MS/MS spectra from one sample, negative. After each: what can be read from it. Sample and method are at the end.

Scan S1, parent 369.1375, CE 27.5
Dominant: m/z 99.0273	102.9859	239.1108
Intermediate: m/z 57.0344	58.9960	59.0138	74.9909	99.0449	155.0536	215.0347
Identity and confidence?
Ion formula probably C18H25O6S-.
Assigned peaks: 57.0344 C3H5O- | 58.9960 C2H3S- | 59.0138 C2H3O2- | 74.9909 C2H3OS- | 99.0273 C5H7S- | 99.0449 C5H7O2- | 102.9859 C3H3O2S- | 155.0536 C8H11OS- | 239.1108 C13H19O2S-

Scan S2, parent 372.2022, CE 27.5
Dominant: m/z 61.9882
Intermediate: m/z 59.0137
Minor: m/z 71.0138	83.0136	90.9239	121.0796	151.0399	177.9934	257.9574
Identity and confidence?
Ranked ion formulas (unconfirmed): C18H30NO7-, score 0.88. If C18H30NO7-: fragments: 151.0399 C8H7O3-, 59.0137 C2H3O2-.

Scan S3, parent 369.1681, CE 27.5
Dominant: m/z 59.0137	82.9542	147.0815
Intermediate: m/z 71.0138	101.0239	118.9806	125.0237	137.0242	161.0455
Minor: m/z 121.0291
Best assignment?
By mass alone: 101.0239 C4H5O3-, 71.0138 C3H3O2-, 59.0137 C2H3O2-.

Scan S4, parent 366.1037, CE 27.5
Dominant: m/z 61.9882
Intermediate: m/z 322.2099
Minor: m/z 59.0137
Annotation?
Ranked ion formulas (unconfirmed): C13H20NO11-, score 0.89.

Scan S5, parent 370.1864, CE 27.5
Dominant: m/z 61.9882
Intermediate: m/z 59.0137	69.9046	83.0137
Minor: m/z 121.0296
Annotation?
Ranked ion formulas (unconfirmed): C18H28NO7-, score 0.77. If C18H28NO7-: assigned ions: 83.0137 C4H3O2-, 59.0137 C2H3O2-.

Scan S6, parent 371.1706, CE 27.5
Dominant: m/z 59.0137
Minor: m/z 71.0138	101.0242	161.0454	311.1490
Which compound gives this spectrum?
Ion C18H27O8-, likely [M-H]- of C18H28O8; structure open.
Assigned peaks: 59.0137 C2H3O2-

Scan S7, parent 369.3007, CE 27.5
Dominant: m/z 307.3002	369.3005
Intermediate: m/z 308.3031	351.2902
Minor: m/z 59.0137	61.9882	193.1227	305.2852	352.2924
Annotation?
Likely Docosanedioate, O=C(O)CCCCCCCCCCCCCCCCCCCCC(=O)O or a close isomer (C22H42O4, [M-H]-).
Assigned peaks: 307.3002 C21H39O- loss of CH2O3 | 351.2902 C22H39O3- loss of H2O | 369.3005 precursor
Structure candidates for C22H42O4 [M-H]-, most likely first: Docosanedioate, O=C(O)CCCCCCCCCCCCCCCCCCCCC(=O)O 0.74 | none of these 0.26

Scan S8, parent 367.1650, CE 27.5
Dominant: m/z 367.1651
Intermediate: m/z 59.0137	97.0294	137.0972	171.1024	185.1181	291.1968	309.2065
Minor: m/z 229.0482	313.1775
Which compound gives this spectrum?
By mass alone: 59.0137 C2H3O2-.

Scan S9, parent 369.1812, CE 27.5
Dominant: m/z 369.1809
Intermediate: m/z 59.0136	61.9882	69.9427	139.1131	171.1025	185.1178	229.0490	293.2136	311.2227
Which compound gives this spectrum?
By mass alone: 139.1131 C9H15O-, 59.0136 C2H3O2-.

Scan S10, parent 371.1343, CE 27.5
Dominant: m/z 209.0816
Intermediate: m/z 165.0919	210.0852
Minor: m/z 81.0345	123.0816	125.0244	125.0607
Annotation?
[M-H]- of C17H24O9; a weak lead is 1-[(3-methylbutanoyl)phloroglucinyl]-glucopyranoside, CC(C)CC(=O)c1c(O)cc(O)cc1OC1OC(CO)C(O)C(O)C1O or something close to it.
Assigned peaks: 81.0345 C5H5O- | 125.0244 C6H5O3- | 125.0607 C7H9O2- | 165.0919 C10H13O2- | 209.0816 C11H13O4-
Structure candidates for C17H24O9 [M-H]-, most likely first: 1-[(pentanoyl)-phloroglucinyl]-glucopyranoside, CCCCC(=O)c1c(O)cc(O)cc1OC1OC(CO)C(O)C(O)C1O 0.06 | 1-[(3-methylbutanoyl)phloroglucinyl]-glucopyranoside, CC(C)CC(=O)c1c(O)cc(O)cc1OC1OC(CO)C(O)C(O)C1O 0.04 | none of these 0.90

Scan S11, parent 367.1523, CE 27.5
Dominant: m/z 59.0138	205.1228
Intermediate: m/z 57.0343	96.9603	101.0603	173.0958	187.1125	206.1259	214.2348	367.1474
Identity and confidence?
By mass alone: 59.0138 C2H3O2-, 57.0343 C3H5O-.

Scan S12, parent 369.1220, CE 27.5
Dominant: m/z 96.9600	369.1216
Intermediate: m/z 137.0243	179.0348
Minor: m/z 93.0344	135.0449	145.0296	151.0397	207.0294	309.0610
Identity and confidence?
Ranked ion formulas (unconfirmed): C14H25O9S-, score 0.87. If C14H25O9S-: main product ions: 179.0348 C9H7O4-, 137.0243 C7H5O3-, 96.9600 HO4S-, 93.0344 C6H5O-.

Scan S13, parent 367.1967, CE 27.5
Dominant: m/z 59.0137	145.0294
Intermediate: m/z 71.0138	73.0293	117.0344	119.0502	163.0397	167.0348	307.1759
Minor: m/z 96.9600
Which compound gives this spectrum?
Ion C16H31O9-, likely [M+CH3COO]- of C14H28O7; structure open.
Assigned peaks: 59.0137 C2H3O2- | 71.0138 C3H3O2- | 73.0293 C3H5O2- | 117.0344 C8H5O- | 119.0502 C8H7O- | 145.0294 C9H5O2- | 163.0397 C9H7O3- | 167.0348 C8H7O4- | 307.1759 C14H27O7- loss of C2H4O2

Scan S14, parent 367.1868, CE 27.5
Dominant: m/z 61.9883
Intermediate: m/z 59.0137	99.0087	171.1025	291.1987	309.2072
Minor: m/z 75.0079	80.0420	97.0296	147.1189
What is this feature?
Ranked ion formulas (unconfirmed): C18H27N2O6-, score 0.51. If C18H27N2O6-: peaks explained: 171.1025 C9H15O3-, 99.0087 C4H3O3-, 59.0137 C2H3O2-.

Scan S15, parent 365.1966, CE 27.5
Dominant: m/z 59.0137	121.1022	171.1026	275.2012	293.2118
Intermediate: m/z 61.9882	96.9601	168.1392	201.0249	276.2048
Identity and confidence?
Ranked ion formulas (unconfirmed): C20H29O6-, score 0.79. If C20H29O6-: assigned ions: 293.2118 C18H29O3-, 275.2012 C18H27O2-, 171.1026 C9H15O3-, 121.1022 C9H13-, 59.0137 C2H3O2-.

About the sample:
Study organism: Salix chienii
MS platform: Q Exactive
Dataset: Reference metabolome of Salix chienii, several tissues, redundant spectra removed
